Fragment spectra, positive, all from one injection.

MsmsSpectrum(Spectrum="S1", PrecursorMz=468.2126, Energy=30, ms2={52.0238: 51, 58.0419: 50, 68.0976: 66, 73.0288: (199, "C3H5O2+"), 80.0547: 53, 87.0440: (83, "C4H7O2+"), 88.0231: 38, 89.0597: 235, 102.0675: 56, 110.0361: (108, "C6H6O2+•"), 124.0804: 42, 133.0857: 122, 253.1947: (70, "C19H25+"), 255.2109: (93, "C19H27+"), 271.1081: (65, "C15H15N2O3+"), 271.2056: (42, "C19H27O+"), 272.1142: 42, 287.1395: (79, "C16H19N2O3+"), 299.1395: (90, "C17H19N2O3+"), 331.1292: (38, "C17H19N2O5+"), 343.1294: (80, "C18H19N2O5+"), 379.2993: 59, 390.1817: (46, "C23H24N3O3+ (loss of C2H6O3)"), 397.3099: 102, 408.1916: (243, "C23H26N3O4+ (loss of C2H4O2)"), 415.3211: 81, 433.3367: 51, 468.2127: (1000, "C25H30N3O6+ (precursor)")})
Annotation: Tentative composition C25H30N3O6+. (p = 0.70). It comes off at 675 s.

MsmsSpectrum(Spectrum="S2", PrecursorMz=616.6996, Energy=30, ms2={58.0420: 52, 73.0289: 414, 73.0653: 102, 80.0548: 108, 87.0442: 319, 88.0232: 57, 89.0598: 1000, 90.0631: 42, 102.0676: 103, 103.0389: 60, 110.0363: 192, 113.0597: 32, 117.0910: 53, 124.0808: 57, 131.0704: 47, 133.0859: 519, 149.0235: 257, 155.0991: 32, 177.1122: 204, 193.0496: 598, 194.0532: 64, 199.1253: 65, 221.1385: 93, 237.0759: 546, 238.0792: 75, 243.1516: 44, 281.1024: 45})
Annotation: Fragments with one fitting formula: 117.0910 C6H13O2+, 103.0389 C4H7O3+, 89.0598 C4H9O2+, 87.0442 C4H7O2+, 73.0653 C4H9O+, 73.0289 C3H5O2+. Often a marker: 89.0598 (polyethylene glycol unit); isomers are possible. Formula: undetermined. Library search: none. The spectrum may be mixed. It comes off at 677 s.

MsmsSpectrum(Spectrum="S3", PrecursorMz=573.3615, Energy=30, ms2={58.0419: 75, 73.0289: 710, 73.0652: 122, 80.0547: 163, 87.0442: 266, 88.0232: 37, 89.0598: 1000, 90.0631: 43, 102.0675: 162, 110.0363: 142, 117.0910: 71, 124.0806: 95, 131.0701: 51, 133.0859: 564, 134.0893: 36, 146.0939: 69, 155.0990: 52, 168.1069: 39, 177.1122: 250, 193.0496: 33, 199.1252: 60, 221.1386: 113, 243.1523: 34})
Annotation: Fragments with one fitting formula: 131.0701 C6H11O3+, 117.0910 C6H13O2+, 89.0598 C4H9O2+, 87.0442 C4H7O2+, 73.0652 C4H9O+, 73.0289 C3H5O2+. Often a marker: 89.0598 (polyethylene glycol unit); isomers are possible. Tentative formulas, best first: C30H53O10+, score 0.11. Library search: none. The spectrum may be mixed. It comes off at 681 s.

MsmsSpectrum(Spectrum="S4", PrecursorMz=422.2900, Energy=30, ms2={59.0498: (1000, "C3H7O+"), 60.0532: 94, 66.8944: 75, 73.0290: (114, "C3H5O2+"), 87.0442: (201, "C4H7O2+"), 89.0600: 490, 95.0856: (101, "C7H11+"), 110.0365: 99, 117.0911: (188, "C6H13O2+"), 133.0860: 233, 144.9980: 77, 147.1160: (127, "C11H15+"), 147.8432: 79, 177.1138: 92, 195.1169: (92, "C15H15+"), 197.1322: (99, "C15H17+"), 305.2281: 159, 323.2382: (200, "C23H31O+ (loss of CH9NO4)"), 333.2212: (105, "C24H29O+ (loss of H11NO4)"), 343.1898: 121, 351.2317: (636, "C24H31O2+ (loss of H9NO3)"), 352.2356: 106, 361.2121: 90, 369.2437: (573, "C24H33O3+ (loss of 2 H2O + NH3)"), 370.2453: 147, 387.2531: (805, "C24H35O4+ (loss of H2O + NH3)"), 388.2537: 88, 405.2649: (540, "C24H37O5+ (loss of NH3)")})
Annotation: Likely 3a-7,12-diketo-cholanic-acid, CC(CCC(=O)O)C1CCC2C3C(=O)CC4CC(O)CCC4(C)C3CC(=O)C12C or a close isomer (C24H36O5, [M+NH4]+). Likely class: Steroids and steroid derivatives. (p = 0.76). It comes off at 682 s.
Possible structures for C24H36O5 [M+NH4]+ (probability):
43% 3a-7,12-diketo-cholanic-acid, CC(CCC(=O)O)C1CCC2C3C(=O)CC4CC(O)CCC4(C)C3CC(=O)C12C
10% CC(CCC(=O)O)C1CC(=O)C2=C3CCC4CC(O)CCC4(C)C3CC(O)C21C
6% 3alpha-Hydroxy-1,7-dioxo-5beta-cholan-24-oic Acid, CC(CCC(=O)O)C1CCC2C3C(=O)CC4CC(O)CC(=O)C4(C)C3CCC12C
4% 3alpha-Hydroxy-11,12-dioxo-5beta-cholan-24-oic Acid, CC(CCC(=O)O)C1CCC2C3CCC4CC(O)CCC4(C)C3C(=O)C(=O)C12C
37% not listed

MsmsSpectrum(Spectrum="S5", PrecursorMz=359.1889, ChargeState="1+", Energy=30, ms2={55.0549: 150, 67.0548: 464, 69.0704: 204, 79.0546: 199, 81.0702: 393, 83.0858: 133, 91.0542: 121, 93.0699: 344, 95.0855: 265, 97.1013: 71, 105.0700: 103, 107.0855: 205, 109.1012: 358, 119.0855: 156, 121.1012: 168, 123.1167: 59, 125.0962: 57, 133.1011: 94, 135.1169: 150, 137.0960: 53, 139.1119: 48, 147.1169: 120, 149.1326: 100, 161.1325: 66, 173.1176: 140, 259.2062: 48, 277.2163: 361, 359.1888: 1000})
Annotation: Tentative formulas, best first: C18H31O5S+, score 0.51. Under C18H31O5S+: main product ions: 277.2163 C18H29O2+, 259.2062 C18H27O+, 173.1176 C9H17O3+, 161.1325 C12H17+, 149.1326 C11H17+, 147.1169 C11H15+, 139.1119 C9H15O+, 137.0960 C9H13O+, 135.1169 C10H15+, 125.0962 C8H13O+, 123.1167 C9H15+, 121.1012 C9H13+, 119.0855 C9H11+, 109.1012 C8H13+, 107.0855 C8H11+, 105.0700 C8H9+, 97.1013 C7H13+, 95.0855 C7H11+, 93.0699 C7H9+, 91.0542 C7H7+, 83.0858 C6H11+, 81.0702 C6H9+, 79.0546 C6H7+, 69.0704 C5H9+, 67.0548 C5H7+, 55.0549 C4H7+. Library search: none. It comes off at 685 s.

MsmsSpectrum(Spectrum="S6", PrecursorMz=510.3425, Energy=30, ms2={59.0498: (84, "C3H7O+"), 67.9046: 101, 73.0289: (351, "C3H5O2+"), 74.0605: (150, "C3H8NO+"), 80.0548: 132, 87.0442: (267, "C4H7O2+"), 88.0233: 294, 89.0598: 1000, 102.0550: (155, "C4H8NO2+"), 110.0363: (885, "C6H6O2+•"), 120.0656: (479, "C4H10NO3+"), 124.0808: 91, 133.0859: 520, 149.0233: (196, "C8H5O3+"), 177.1124: 179, 193.0495: (294, "C10H9O4+"), 209.1322: (117, "C16H17+"), 221.1382: 93, 227.1437: (81, "C16H19O+"), 237.0759: (91, "C12H13O5+"), 281.1019: (121, "C14H17O6+"), 319.2415: 140, 325.1297: 96, 337.2529: 278, 456.3111: (615, "C28H42NO4+ (loss of 3 H2O)"), 457.3144: 99, 474.3214: (296, "C28H44NO5+ (loss of 2 H2O)"), 492.3321: (87, "C28H46NO6+ (loss of H2O)")})
Annotation: Likely Thr-CA, CC(O)C(NC(=O)CCC(C)C1CCC2C3C(O)CC4CC(O)CCC4(C)C3CC(O)C12C)C(=O)O or a close isomer (C28H47NO7, [M+H]+). Likely class: Steroids and steroid derivatives. (p = 0.83) The spectrum may be mixed. It comes off at 688 s.

MsmsSpectrum(Spectrum="S7", PrecursorMz=416.2468, ChargeState="1+", Energy=30, ms2={67.0548: 35, 73.0290: (43, "C3H5O2+"), 81.0702: (74, "C6H9+"), 86.0060: (56, "C3H4NS+"), 87.0442: (48, "C4H7O2+"), 89.0597: 106, 93.0699: 36, 95.0855: (51, "C7H11+"), 107.0855: (66, "C8H11+"), 109.1014: 34, 110.0362: 48, 121.0652: (55, "C8H9O+"), 126.1280: 38, 132.0113: (413, "C4H6NO2S+"), 133.0856: 59, 163.0390: (45, "C9H7O3+"), 184.1155: (67, "C10H18NS+"), 187.0784: (192, "C9H15O2S+"), 189.1119: 38, 193.0500: 38, 207.0654: (71, "C11H11O4+"), 230.0981: 52, 230.1211: (1000, "C11H20NO2S+"), 231.1242: 69, 237.0753: 118, 302.1421: (178, "C14H24NO4S+"), 399.3280: 40, 416.2462: (585, "C21H38NO5S+ (precursor)")})
Annotation: Tentative composition C21H38NO5S+. This spectrum alone may not be enough to confirm it. (p = 0.61). It comes off at 689 s.

MsmsSpectrum(Spectrum="S8", PrecursorMz=513.1364, Energy=30, ms2={57.0122: 17, 57.0154: 53, 58.0419: 23, 59.0498: (23, "C3H7O+"), 73.0289: (106, "C3H5O2+"), 73.0653: (19, "C4H9O+"), 80.0547: 40, 87.0442: (71, "C4H7O2+"), 88.0232: 43, 89.0598: (226, "C4H9O2+"), 102.0676: 32, 103.0391: (26, "C4H7O3+"), 110.0362: (159, "C6H6O2+•"), 117.0909: (11, "C6H13O2+"), 124.0804: 20, 131.0703: (14, "C6H11O3+"), 133.0858: 117, 149.0234: (52, "C8H5O3+"), 176.0755: 12, 177.1124: (60, "C8H17O4+"), 193.0495: (84, "C10H9O4+"), 199.1253: 15, 221.1380: 18, 237.0762: (77, "C12H13O5+"), 281.1016: (31, "C14H17O6+"), 325.1288: (16, "C16H21O7+"), 399.1946: 14, 513.1364: (1000, "C24H26NaO11+ (precursor)")})
Annotation: C24H26NaO11+; most likely C24H26O11 as [M+Na]+. No structure assigned. Another ion of the same compound would help confirm this. (p = 0.73). It comes off at 691 s.

MsmsSpectrum(Spectrum="S9", PrecursorMz=588.3742, Energy=30, ms2={58.0419: 70, 73.0289: (390, "C3H5O2+"), 73.0653: (92, "C4H9O+"), 80.0547: 107, 87.0441: (292, "C4H7O2+"), 88.0232: 199, 89.0598: (1000, "C4H9O2+"), 90.0629: 47, 102.0675: 104, 103.0389: (47, "C4H7O3+"), 110.0362: (749, "C6H6O2+•"), 117.0911: (54, "C6H13O2+"), 124.0806: 70, 131.0703: (44, "C6H11O3+"), 133.0859: 498, 149.0235: (142, "C8H5O3+"), 177.1120: (191, "C8H17O4+"), 193.0495: (222, "C10H9O4+"), 199.1249: 57, 221.1381: (91, "C10H21O5+"), 237.0757: (96, "C12H13O5+"), 281.1022: (90, "C14H17O6+"), 325.1283: 53, 355.2632: 673, 356.2663: 81, 373.2737: 472, 374.2773: 50, 391.2837: (66, "C24H39O4+")})
Annotation: C30H54NO10+; most likely C30H50O10 as [M+NH4]+. No structure assigned. This scan alone may not settle the call. (p = 0.92) The spectrum may be mixed. It comes off at 691 s.
Possible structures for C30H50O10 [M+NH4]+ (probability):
14% CC(CCC(=O)O)C1CCC2C3C(O)CC4CC(OC5OC(CO)C(O)C(O)C5O)CCC4(C)C3CC(O)C12C
3% CC(CCC(=O)O)C1CCC2C3C(O)CC4CC(O)CCC4(C)C3CC(OC3OC(CO)C(O)C(O)C3O)C12C (in silico)
83% not listed

MsmsSpectrum(Spectrum="S10", PrecursorMz=571.3485, Energy=30, ms2={58.0419: 92, 73.0289: (464, "C3H5O2+"), 73.0652: (95, "C4H9O+"), 80.0547: 159, 87.0441: (312, "C4H7O2+"), 88.0232: 164, 89.0598: (1000, "C4H9O2+"), 90.0631: 39, 102.0675: 151, 103.0388: (62, "C4H7O3+"), 110.0362: (482, "C6H6O2+•"), 117.0910: (64, "C6H13O2+"), 124.0807: 72, 131.0701: (44, "C6H11O3+"), 133.0858: 520, 146.0940: 56, 149.0234: (228, "C8H5O3+"), 155.0988: 42, 177.1121: (216, "C8H17O4+"), 193.0495: (356, "C10H9O4+"), 194.0531: 38, 199.1255: 70, 221.1384: (92, "C10H21O5+"), 237.0758: (199, "C12H13O5+"), 281.1020: (71, "C14H17O6+"), 325.1278: (42, "C16H21O7+"), 355.2633: 274, 373.2736: (172, "C24H37O3+")})
Annotation: Tentative composition C30H51O10+. Another ion of the same compound would help confirm this. (p = 0.76) The spectrum may be mixed. It comes off at 691 s.

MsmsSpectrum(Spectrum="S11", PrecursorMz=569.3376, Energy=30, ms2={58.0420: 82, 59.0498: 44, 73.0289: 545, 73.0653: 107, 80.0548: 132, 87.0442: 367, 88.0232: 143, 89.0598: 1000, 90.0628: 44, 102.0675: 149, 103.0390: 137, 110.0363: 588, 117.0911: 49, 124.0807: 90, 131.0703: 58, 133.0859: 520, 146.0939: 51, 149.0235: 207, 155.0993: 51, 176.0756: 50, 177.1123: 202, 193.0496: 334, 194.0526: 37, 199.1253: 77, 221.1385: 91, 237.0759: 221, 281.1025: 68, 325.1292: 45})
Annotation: Fragments with one fitting formula: 131.0703 C6H11O3+, 103.0390 C4H7O3+, 89.0598 C4H9O2+, 87.0442 C4H7O2+, 73.0653 C4H9O+, 73.0289 C3H5O2+. Often a marker: 89.0598 (polyethylene glycol unit); isomers are possible. Formula: undetermined. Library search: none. The spectrum may be mixed. It comes off at 693 s.

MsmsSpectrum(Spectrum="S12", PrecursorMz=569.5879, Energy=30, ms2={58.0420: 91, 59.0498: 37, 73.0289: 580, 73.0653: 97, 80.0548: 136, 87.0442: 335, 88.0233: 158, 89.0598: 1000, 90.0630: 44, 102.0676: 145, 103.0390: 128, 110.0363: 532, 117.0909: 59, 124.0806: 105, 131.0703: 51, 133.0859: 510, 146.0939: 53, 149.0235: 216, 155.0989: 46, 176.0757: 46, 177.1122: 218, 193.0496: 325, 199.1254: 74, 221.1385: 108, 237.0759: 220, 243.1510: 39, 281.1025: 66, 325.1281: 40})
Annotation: Fragments with one fitting formula: 131.0703 C6H11O3+, 117.0909 C6H13O2+, 103.0390 C4H7O3+, 89.0598 C4H9O2+, 87.0442 C4H7O2+, 73.0653 C4H9O+, 73.0289 C3H5O2+. Often a marker: 89.0598 (polyethylene glycol unit); isomers are possible. Formula: undetermined. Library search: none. The spectrum may be mixed. It comes off at 693 s.

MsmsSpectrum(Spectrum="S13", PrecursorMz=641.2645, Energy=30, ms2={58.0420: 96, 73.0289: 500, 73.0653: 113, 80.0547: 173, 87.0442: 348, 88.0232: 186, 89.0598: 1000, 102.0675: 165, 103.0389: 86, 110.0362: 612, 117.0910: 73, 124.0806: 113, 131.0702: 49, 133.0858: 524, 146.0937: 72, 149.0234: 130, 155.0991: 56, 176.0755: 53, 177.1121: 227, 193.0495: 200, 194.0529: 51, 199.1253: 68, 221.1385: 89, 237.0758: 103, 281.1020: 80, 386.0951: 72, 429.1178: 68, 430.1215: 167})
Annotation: Fragments with one fitting formula: 117.0910 C6H13O2+, 103.0389 C4H7O3+, 89.0598 C4H9O2+, 87.0442 C4H7O2+, 73.0653 C4H9O+, 73.0289 C3H5O2+. Often a marker: 89.0598 (polyethylene glycol unit); isomers are possible. Formula: undetermined. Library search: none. The spectrum may be mixed. It comes off at 701 s.

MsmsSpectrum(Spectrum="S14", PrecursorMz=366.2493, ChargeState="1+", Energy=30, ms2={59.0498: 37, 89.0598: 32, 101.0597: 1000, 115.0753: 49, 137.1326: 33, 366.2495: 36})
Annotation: Tentative formulas, best first: C17H36NO7+, score 0.82. The first would be C17H32O7 as [M+NH4]+. Under C17H36NO7+: fragments: 115.0753 C6H11O2+, 101.0597 C5H9O2+. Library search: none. It comes off at 701 s.

MsmsSpectrum(Spectrum="S15", PrecursorMz=371.2586, Energy=30, ms2={55.0550: (67, "C4H7+"), 57.0705: (53, "C4H9+"), 67.0549: (67, "C5H7+"), 81.0703: (73, "C6H9+"), 89.0599: 247, 91.0576: 141, 95.0859: (81, "C7H11+"), 101.0599: (207, "C5H9O2+"), 107.0858: (74, "C8H11+"), 109.1015: (55, "C8H13+"), 111.0443: (82, "C6H7O2+"), 119.0856: (74, "C9H11+"), 129.0544: (200, "C6H9O3+"), 133.0858: 105, 134.0073: 75, 145.1012: (72, "C11H13+"), 147.0652: 247, 159.1171: (103, "C12H15+"), 161.1326: (53, "C12H17+"), 177.1127: 60, 211.1483: (61, "C16H19+"), 259.1691: (60, "C17H23O2+"), 285.0090: 55, 335.2379: (61, "C24H31O+ (loss of 2 H2O)"), 353.2482: (733, "C24H33O2+ (loss of H2O)"), 354.2518: 69, 355.0691: 80, 371.2589: (1000, "C24H35O3+ (precursor)")})
Annotation: Tentative composition C24H35O3+. (p = 0.77). It comes off at 702 s.

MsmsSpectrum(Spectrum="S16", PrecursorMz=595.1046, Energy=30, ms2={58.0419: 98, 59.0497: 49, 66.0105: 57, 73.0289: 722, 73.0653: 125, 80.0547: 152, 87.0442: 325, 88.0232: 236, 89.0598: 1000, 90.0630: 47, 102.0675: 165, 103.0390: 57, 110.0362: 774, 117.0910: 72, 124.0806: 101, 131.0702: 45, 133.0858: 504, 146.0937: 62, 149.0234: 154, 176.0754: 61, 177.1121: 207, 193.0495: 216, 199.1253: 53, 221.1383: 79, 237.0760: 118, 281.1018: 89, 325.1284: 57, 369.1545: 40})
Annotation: Fragments with one fitting formula: 117.0910 C6H13O2+, 103.0390 C4H7O3+, 89.0598 C4H9O2+, 87.0442 C4H7O2+, 73.0653 C4H9O+, 73.0289 C3H5O2+. Often a marker: 89.0598 (polyethylene glycol unit); isomers are possible. Tentative formulas, best first: C24H23N2O16+, score 0.14. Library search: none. The spectrum may be mixed. It comes off at 704 s.

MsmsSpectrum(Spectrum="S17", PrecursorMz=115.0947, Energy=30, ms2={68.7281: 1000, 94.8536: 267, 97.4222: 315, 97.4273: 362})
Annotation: Tentative composition C6H12NO+. What was isolated is the M+1 isotope of that ion. It comes off at 704 s.

MsmsSpectrum(Spectrum="S18", PrecursorMz=830.5781, ChargeState="1+", Energy=30, ms2={73.0289: (59, "C3H5O2+"), 87.0442: (42, "C4H7O2+"), 89.0598: 105, 95.0856: (40, "C7H11+"), 110.0363: 57, 133.0860: 52, 209.1327: (66, "C16H17+"), 225.1639: (51, "C17H21+"), 227.1434: (71, "C16H19O+"), 235.1483: (117, "C18H19+"), 245.1538: (139, "C16H21O2+"), 253.1588: (122, "C18H21O+"), 271.1694: (228, "C18H23O2+"), 285.1849: (45, "C19H25O2+"), 297.1854: (63, "C20H25O2+"), 317.2267: (160, "C24H29+"), 335.2372: (416, "C24H31O+"), 336.2405: 61, 353.2477: (1000, "C24H33O2+"), 354.2512: 154, 371.2584: (382, "C24H35O3+"), 372.2618: 66, 389.2687: (584, "C24H37O4+"), 390.2722: 98, 407.2792: (50, "C24H39O5+"), 424.3058: (646, "C24H42NO5+"), 425.3092: 116, 813.5510: (40, "C48H77O10+ (loss of NH3)")})
Annotation: Tentatively 3-alpha-7-beta-12-keto, CC(CCC(=O)O)C1CCC2C3C(O)CC4CC(O)CCC4(C)C3CC(=O)C12C (C24H38O5, [2M+NH4]+). Likely class: Steroids and steroid derivatives. Another ion of the same compound would help confirm this. (p = 0.54). It comes off at 706 s.

MsmsSpectrum(Spectrum="S19", PrecursorMz=429.2613, ChargeState="1+", Energy=30, ms2={59.0499: (25, "C3H7O+"), 73.0289: (6, "C3H5O2+"), 85.0289: (7, "C4H5O2+"), 87.0442: (12, "C4H7O2+"), 89.0599: 27, 101.0602: (5, "C5H9O2+"), 110.0359: (6, "C6H6O2+•"), 133.0856: 11, 135.1169: (6, "C10H15+"), 149.0235: (23, "C8H5O3+"), 165.0912: (5, "C10H13O2+"), 177.1106: 5, 193.0500: (39, "C10H9O4+"), 206.0575: (5, "C11H10O4+•"), 237.0760: (20, "C12H13O5+"), 385.0926: 15, 429.2612: (1000, "C24H38NaO5+ (precursor)")})
Annotation: Tentative composition C24H38NaO5+. Likely class: Steroids and steroid derivatives. Another ion of the same compound would help confirm this. (p = 0.72). It comes off at 708 s.

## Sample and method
MS platform: Thermo Scientific Q Exactive Plus
